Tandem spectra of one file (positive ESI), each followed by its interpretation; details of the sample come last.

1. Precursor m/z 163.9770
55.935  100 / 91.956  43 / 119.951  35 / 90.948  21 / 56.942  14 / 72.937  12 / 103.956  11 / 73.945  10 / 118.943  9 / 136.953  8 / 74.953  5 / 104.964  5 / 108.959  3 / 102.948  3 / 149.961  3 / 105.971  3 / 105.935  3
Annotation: Likely inorganic or metal-containing ion. Confidence 0.80. Retention 9.8 min.

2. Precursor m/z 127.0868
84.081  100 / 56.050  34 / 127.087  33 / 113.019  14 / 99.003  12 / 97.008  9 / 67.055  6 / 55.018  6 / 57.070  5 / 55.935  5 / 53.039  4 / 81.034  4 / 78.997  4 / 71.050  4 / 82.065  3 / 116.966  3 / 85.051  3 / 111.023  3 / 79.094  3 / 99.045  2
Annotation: Likely formula C6H10N2O ([M+H]+, ion C6H11N2O+). Confidence 0.77. Retention 9.8 min.
Possible structures for C6H10N2O [M+H]+ (probability): C=CC1NC(=O)NC1C (in silico) 14%; 4-ethyl-5,6-dihydro-1H-pyrimidin-2-one, CCC1=NC(=O)NCC1 11%; 5-ethyl-3,4-dihydro-1H-pyrimidin-2-one, CCC1=CNC(=O)NC1 6%; 5,6-dimethyl-3,4-dihydro-1H-pyrimidin-2-one, CC1=C(C)NC(=O)NC1 4%; 3,3a,4,5,6,6a-hexahydro-1H-cyclopenta[d]imidazol-2-one, O=C1NC2CCCC2N1 3%; not listed 62%
Peaks: 127.087 = C6H11N2O+ (precursor); 84.081 = C5H10N+ loss of HNCO; 81.034 = C5H5O+ loss of CH6N2; 67.055 = C5H7+ loss of CH4N2O; 57.070 = C4H9+ loss of C2H2N2O; 56.050 = C3H6N+ loss of C3H5NO; 55.018 = C3H3O+ loss of C3H8N2; 53.039 = C4H5+ loss of C2H6N2O

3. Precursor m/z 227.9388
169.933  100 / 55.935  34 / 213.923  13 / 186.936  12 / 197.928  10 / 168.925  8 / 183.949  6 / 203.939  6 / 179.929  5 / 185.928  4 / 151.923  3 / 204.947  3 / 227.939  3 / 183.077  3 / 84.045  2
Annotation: Likely inorganic or metal-containing ion. Confidence 0.80. Retention 9.7 min.

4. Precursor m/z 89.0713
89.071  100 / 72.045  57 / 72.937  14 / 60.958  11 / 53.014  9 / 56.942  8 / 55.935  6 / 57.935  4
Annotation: Likely formula C3H8N2O ([M+H]+, ion C3H9N2O+). Confidence 0.82. Retention 9.8 min.
Possible structures for C3H8N2O [M+H]+ (probability): 1,1-Dimethylurea, CN(C)C(N)=O 15%; ethylurea, CCNC(N)=O 8%; alaninamide, CC(N)C(N)=O 6%; beta-alaninamide, NCCC(N)=O 5%; not listed 66%
Peaks: 89.071 = C3H9N2O+ (precursor); 72.045 = C3H6NO+ loss of NH3

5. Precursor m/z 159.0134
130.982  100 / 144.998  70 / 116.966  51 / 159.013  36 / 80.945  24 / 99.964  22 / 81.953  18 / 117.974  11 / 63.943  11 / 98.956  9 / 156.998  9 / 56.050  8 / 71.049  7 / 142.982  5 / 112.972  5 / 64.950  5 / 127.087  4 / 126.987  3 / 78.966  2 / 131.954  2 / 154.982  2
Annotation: Likely inorganic or metal-containing ion. Confidence 0.80. Retention 9.8 min.

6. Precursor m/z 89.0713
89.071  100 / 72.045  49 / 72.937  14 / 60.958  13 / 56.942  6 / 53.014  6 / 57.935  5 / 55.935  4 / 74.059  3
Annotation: Likely formula C3H8N2O ([M+H]+, ion C3H9N2O+). Confidence 0.82. Retention 9.7 min.
Possible structures for C3H8N2O [M+H]+ (probability): 1,1-Dimethylurea, CN(C)C(N)=O 15%; ethylurea, CCNC(N)=O 8%; alaninamide, CC(N)C(N)=O 6%; beta-alaninamide, NCCC(N)=O 5%; not listed 66%
Peaks: 89.071 = C3H9N2O+ (precursor); 72.045 = C3H6NO+ loss of NH3

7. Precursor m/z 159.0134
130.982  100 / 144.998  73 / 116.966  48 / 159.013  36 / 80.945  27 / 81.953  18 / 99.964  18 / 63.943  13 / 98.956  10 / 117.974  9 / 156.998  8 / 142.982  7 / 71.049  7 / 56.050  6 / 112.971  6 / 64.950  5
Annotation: Likely inorganic or metal-containing ion. Confidence 0.80. Retention 9.7 min.

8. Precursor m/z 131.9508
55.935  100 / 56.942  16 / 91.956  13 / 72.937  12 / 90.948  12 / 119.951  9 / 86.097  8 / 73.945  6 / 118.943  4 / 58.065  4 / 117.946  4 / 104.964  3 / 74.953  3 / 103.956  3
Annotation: Likely inorganic or metal-containing ion. Confidence 0.80. Retention 9.7 min.

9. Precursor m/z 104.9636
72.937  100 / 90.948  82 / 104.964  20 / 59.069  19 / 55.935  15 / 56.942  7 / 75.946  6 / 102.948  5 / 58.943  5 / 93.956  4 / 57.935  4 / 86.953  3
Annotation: Likely inorganic or metal-containing ion. Confidence 0.80. Retention 9.8 min.

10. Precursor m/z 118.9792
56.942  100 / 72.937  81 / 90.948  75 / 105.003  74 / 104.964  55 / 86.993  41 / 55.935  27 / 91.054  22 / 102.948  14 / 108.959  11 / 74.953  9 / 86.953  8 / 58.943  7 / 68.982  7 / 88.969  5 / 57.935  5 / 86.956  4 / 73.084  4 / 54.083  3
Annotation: Probably not a sample metabolite as such: iron adduct ion, FeC2H7O2+. Confidence 0.97. Retention 9.8 min.

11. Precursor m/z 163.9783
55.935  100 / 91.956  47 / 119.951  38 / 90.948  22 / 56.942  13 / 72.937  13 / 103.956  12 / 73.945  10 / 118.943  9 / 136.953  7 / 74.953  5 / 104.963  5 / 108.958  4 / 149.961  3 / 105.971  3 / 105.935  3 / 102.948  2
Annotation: Likely inorganic or metal-containing ion. Confidence 0.80. Retention 9.8 min.

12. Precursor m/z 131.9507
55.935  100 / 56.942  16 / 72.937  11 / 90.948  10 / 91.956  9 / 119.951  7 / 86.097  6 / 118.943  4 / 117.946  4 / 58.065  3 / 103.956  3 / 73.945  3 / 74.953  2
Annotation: Likely inorganic or metal-containing ion. Confidence 0.80. Retention 9.8 min.

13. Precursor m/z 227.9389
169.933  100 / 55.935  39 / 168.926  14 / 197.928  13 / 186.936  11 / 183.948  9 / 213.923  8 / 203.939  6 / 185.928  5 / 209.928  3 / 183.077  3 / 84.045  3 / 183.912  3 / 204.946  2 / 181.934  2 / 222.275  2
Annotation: Likely inorganic or metal-containing ion. Confidence 0.80. Retention 9.8 min.

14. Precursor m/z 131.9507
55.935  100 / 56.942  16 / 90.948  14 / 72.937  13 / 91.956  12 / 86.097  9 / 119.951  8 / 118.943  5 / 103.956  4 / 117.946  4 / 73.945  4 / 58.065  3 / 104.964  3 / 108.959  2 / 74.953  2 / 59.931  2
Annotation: Likely inorganic or metal-containing ion. Confidence 0.80. Retention 9.8 min.

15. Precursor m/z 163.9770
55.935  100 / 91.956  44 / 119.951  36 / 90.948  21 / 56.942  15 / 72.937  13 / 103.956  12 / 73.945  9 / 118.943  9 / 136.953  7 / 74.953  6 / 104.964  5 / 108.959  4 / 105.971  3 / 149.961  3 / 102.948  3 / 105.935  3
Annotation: Likely inorganic or metal-containing ion. Confidence 0.80. Retention 9.7 min.

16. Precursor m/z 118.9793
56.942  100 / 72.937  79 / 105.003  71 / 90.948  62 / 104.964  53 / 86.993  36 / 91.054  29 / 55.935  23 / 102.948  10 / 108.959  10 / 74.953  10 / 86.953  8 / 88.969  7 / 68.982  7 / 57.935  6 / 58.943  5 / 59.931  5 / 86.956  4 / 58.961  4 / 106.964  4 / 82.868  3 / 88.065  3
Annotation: Probably not a sample metabolite as such: iron adduct ion, FeC2H7O2+. Confidence 0.97. Retention 9.7 min.

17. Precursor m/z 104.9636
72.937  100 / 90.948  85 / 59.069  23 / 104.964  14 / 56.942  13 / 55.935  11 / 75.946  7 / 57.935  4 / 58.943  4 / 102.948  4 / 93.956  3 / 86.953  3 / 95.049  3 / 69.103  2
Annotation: Likely inorganic or metal-containing ion. Confidence 0.80. Retention 9.7 min.

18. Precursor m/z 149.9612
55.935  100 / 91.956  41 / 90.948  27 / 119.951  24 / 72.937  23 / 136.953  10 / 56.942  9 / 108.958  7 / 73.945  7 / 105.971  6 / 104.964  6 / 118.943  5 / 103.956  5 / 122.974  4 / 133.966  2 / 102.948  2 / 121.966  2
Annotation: Likely inorganic or metal-containing ion. Confidence 0.80. Retention 9.7 min.

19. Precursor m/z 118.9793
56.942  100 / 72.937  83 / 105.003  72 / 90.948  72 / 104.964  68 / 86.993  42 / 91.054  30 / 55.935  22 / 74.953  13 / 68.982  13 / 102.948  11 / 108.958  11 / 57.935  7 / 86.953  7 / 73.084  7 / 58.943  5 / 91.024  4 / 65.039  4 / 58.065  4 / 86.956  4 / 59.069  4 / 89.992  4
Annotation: Probably not a sample metabolite as such: iron adduct ion, FeC2H7O2+. Confidence 0.97. Retention 9.8 min.

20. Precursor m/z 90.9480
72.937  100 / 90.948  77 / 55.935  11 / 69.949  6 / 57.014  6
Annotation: Likely inorganic or metal-containing ion. This scan alone may not settle the call. Confidence 0.78. Retention 9.8 min.

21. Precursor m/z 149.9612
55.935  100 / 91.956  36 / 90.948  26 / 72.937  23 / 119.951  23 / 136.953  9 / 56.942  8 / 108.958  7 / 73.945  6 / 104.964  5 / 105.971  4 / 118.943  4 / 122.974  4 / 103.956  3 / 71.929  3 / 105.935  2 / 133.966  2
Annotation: Likely inorganic or metal-containing ion. Confidence 0.80. Retention 9.8 min.

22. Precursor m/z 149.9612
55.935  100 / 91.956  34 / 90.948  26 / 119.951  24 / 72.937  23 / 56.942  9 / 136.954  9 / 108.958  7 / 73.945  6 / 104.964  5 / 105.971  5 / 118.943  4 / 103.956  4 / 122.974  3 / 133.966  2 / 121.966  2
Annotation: Likely inorganic or metal-containing ion. Confidence 0.80. Retention 9.8 min.

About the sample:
Species: Mus musculus
Mass spectrometer: Orbitrap ID-X
Preparation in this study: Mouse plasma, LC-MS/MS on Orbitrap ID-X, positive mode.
This injection: method: positive mode, Orbitrap ID-X; material: plasma
Study: Snake Metabolomics bothrops Daboia
Repository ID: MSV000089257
